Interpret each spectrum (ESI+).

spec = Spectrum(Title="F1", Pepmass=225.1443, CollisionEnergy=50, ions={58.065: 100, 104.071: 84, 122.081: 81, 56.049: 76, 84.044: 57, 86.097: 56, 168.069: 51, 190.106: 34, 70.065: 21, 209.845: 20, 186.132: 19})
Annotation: Formula candidates: C8H21N2O5+ (72% of fragment height). Under C8H21N2O5+: fragments: 190.106 C8H16NO4+, 122.081 C4H12NO3+, 104.071 C4H10NO2+, 86.097 C5H12N+, 84.044 C4H6NO+, 70.065 C4H8N+, 58.065 C3H8N+, 56.049 C3H6N+. Losses from the precursor: H2O + NH3 to 190.106. The spectrum may be mixed. Observed at 960 s.

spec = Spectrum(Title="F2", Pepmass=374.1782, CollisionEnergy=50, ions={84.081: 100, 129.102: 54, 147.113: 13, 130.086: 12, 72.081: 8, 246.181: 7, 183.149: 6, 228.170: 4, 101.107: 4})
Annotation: Fragments with one fitting formula: 147.113 C6H15N2O2+, 130.086 C6H12NO2+, 129.102 C6H13N2O+, 84.081 C5H10N+, 72.081 C4H10N+. Often a marker: 84.081 (lysine or pipecolate immonium); isomers are possible. The spectrum may be mixed. Observed at 960 s.

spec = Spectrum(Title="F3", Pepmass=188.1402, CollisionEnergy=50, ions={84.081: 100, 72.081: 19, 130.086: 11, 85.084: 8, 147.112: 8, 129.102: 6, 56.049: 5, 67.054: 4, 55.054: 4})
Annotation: Fragments with one fitting formula: 147.112 C6H15N2O2+, 130.086 C6H12NO2+, 129.102 C6H13N2O+, 84.081 C5H10N+, 72.081 C4H10N+. Often a marker: 84.081 (lysine or pipecolate immonium); isomers are possible. The spectrum may be mixed. Observed at 960 s.

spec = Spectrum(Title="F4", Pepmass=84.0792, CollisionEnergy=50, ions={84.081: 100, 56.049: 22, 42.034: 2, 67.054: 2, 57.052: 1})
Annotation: C5H10N+; most likely C5H9N as [M+H]+. No structure assigned. Observed at 961 s.
Possible structures for C5H9N [M+H]+ (probability): Pentanenitrile, CCCCC#N (11%); 2-ethyl-3-methyl-2H-azirine, CCC1N=C1C (5%); 2-Methylbutyronitrile, CCC(C)C#N (5%); other (79%)
Peaks: 42.034: C2H4N+; 56.049: C3H6N+; 67.054: C5H7+; 84.081: C5H10N+ precursor

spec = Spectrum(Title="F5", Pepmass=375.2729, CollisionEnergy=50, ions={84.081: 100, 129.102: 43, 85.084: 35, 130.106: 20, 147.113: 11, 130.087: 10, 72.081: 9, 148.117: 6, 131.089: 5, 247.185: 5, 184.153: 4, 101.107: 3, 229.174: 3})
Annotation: Fragments with one fitting formula: 147.113 C6H15N2O2+, 129.102 C6H13N2O+, 84.081 C5H10N+, 72.081 C4H10N+. Often a marker: 84.081 (lysine or pipecolate immonium); isomers are possible. The spectrum may be mixed. Observed at 961 s.

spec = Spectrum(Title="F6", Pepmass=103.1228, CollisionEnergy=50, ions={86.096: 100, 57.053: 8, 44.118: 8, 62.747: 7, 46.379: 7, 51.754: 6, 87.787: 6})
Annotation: C5H15N2+; most likely C5H14N2 as [M+H]+. No structure assigned. Observed at 961 s.
Possible structures for C5H14N2 [M+H]+ (probability): Cadaverine, NCCCCCN (13%); Dimethylaminopropylamine, CN(C)CCCN (3%); other (84%)
Peaks: 86.096: C5H12N+

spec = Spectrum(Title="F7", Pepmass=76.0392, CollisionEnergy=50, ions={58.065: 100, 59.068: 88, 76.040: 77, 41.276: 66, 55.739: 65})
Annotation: Best ion formula, uncertain: C2H6NO2+. Much of the strong signal is not assigned to this ion. Observed at 961 s.

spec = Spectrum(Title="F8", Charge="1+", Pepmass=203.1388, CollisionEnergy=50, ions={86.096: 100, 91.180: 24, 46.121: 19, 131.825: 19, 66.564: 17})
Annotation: C9H19N2O3+; most likely C9H18N2O3 as [M+H]+. No structure assigned. Likely class: Carboxylic acids and derivatives. A better scan would help confirm this. Observed at 961 s.
Possible structures for C9H18N2O3 [M+H]+ (probability): Ala-Ile, CCC(C)C(NC(=O)C(C)N)C(=O)O (22%); Ala-Leu, CC(C)CC(NC(=O)C(C)N)C(=O)O (4%); other (74%)
Peaks: 86.096: C5H12N+

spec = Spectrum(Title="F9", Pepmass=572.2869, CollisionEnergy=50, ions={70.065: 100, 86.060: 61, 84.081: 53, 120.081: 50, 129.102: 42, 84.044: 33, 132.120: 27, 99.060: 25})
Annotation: Fragments with one fitting formula: 120.081 C8H10N+, 86.060 C4H8NO+, 84.081 C5H10N+, 84.044 C4H6NO+, 70.065 C4H8N+. Often a marker: 120.081 (phenylalanine immonium), 84.081 (lysine or pipecolate immonium), 84.044 (glutamate or glutamine fragment); isomers are possible. Observed at 962 s.

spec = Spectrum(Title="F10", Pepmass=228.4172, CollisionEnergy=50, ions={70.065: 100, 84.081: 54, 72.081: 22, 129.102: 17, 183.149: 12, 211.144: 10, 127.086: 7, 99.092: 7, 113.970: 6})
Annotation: Not annotated. The spectrum may be mixed. Observed at 962 s.

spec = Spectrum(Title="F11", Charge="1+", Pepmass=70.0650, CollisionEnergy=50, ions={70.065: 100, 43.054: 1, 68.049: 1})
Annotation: Ion formula C4H8N+; adduct and structure open. May be an in-source fragment. Observed at 962 s.
Peaks: 43.054: C3H7+; 70.065: C4H8N+ precursor

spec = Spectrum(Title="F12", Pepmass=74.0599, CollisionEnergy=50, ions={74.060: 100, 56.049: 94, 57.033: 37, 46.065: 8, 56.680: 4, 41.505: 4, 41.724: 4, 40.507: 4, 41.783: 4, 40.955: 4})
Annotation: C3H8NO+; most likely C3H7NO as [M+H]+. No structure assigned. Observed at 962 s.
Possible structures for C3H7NO [M+H]+ (probability): Aminoacetone, CC(=O)CN (39%); Propanamide, CCC(N)=O (9%); 2-aminoprop-2-en-1-ol, C=C(N)CO (3%); other (49%)
Peaks: 46.065: C2H8N+; 56.049: C3H6N+; 57.033: C3H5O+; 74.060: C3H8NO+ precursor

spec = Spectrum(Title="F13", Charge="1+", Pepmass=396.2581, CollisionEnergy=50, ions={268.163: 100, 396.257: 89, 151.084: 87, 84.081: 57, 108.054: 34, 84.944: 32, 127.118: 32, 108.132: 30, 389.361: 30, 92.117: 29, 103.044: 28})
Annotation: C17H35N5NaO4+; most likely C17H35N5O4 as [M+Na]+. No structure assigned. A better scan would help confirm this. Observed at 962 s.
Possible structures for C17H35N5O4 [M+Na]+ (probability): lysylvalyllysine, CC(C)C(NC(=O)C(N)CCCCN)C(=O)NC(CCCCN)C(=O)O (22%); other (78%)
Peaks: 84.081: C5H10N+; 108.054: C3H7N3Na+; 151.084: C6H12N2NaO+; 268.163: C11H23N3NaO3+; 396.257: C17H35N5NaO4+ precursor

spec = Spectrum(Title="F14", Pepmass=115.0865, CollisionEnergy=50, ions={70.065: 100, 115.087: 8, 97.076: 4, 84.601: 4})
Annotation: Ion formula C5H11N2O+; adduct and structure open. Likely class: Carboxylic acids and derivatives. Observed at 964 s.
Possible structures (probability): 3-aminopiperidin-2-one, NC1CCCNC1=O as [M+H]+ (27%); Ornithine, NCCCC(N)C(=O)O as [M+H-H2O]+ (27%); prolinamide, NC(=O)C1CCCN1 as [M+H]+ (7%); other (39%)
Peaks: 70.065: C4H8N+; 97.076: C5H9N2+; 115.087: C5H11N2O+ precursor

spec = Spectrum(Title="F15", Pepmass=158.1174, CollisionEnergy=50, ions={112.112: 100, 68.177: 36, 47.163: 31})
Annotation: C8H16NO2+; most likely C8H15NO2 as [M+H]+. No structure assigned. A better scan would help confirm this. Observed at 964 s.
Possible structures for C8H15NO2 [M+H]+ (probability): 3,4-dimethylpiperidine-2-carboxylic acid, CC1CCNC(C(=O)O)C1C (7%); 2-piperidin-1-ylpropanoic acid, CC(C(=O)O)N1CCCCC1 (3%); 2-[methyl(prop-2-enyl)amino]butanoic acid, C=CCN(C)C(CC)C(=O)O (3%); other (87%)
Peaks: 112.112: C7H14N+

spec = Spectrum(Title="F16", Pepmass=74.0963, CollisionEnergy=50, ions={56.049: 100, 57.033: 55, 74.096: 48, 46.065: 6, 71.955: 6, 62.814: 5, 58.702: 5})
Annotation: Best ion formula, uncertain: C4H12N+. The spectrum may be mixed. Observed at 964 s.

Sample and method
Mass spectrometer: Thermo Orbitrap Exploris 240
Run type: pooled QC
This injection: material: Bacterial cells
Dataset: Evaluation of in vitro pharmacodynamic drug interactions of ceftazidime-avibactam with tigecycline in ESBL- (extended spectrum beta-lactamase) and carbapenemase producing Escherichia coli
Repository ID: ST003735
